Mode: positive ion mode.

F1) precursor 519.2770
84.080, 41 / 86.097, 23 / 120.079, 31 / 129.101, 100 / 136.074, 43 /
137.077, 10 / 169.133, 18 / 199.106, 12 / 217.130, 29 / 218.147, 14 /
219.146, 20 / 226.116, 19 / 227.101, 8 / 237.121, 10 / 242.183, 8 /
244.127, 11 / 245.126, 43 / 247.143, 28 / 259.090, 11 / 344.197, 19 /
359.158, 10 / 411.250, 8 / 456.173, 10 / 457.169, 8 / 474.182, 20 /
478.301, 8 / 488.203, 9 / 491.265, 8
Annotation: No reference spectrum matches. Formula: undetermined. By mass alone: 86.097 C5H12N+, 84.080 C5H10N+. Commonly read as 86.097 (leucine or isoleucine immonium), 84.080 (lysine or pipecolate immonium), though other structures fit. Retention 4.3 min.

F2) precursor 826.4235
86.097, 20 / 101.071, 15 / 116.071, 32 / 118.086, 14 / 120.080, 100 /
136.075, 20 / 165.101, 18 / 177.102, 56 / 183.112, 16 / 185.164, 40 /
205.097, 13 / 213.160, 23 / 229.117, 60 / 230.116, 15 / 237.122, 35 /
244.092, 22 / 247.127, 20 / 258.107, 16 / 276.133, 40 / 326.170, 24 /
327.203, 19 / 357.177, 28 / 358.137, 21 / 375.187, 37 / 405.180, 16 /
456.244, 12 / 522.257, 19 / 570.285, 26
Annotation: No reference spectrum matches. Formula: undetermined. By mass alone: 120.080 C8H10N+, 118.086 C5H12NO2+, 116.071 C5H10NO2+, 101.071 C4H9N2O+, 86.097 C5H12N+. Commonly read as 120.080 (phenylalanine immonium), 86.097 (leucine or isoleucine immonium), though other structures fit. Retention 4.8 min.

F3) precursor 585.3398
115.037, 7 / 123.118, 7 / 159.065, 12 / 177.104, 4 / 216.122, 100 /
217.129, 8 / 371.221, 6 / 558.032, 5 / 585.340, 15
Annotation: Tentative composition C29H49N2O10+. Retention 5.2 min.
Assigned peaks: 115.037 C5H7O3+; 123.118 C9H15+; 159.065 C7H11O4+; 216.122 C10H18NO4+; 585.340 C29H49N2O10+ (precursor)

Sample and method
Source: Solanum tuberosum
MS platform: maXis
Preparation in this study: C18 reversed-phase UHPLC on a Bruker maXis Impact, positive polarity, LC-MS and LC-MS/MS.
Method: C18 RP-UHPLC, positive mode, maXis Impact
Study: Food potato 2018
Tags: Food, potato
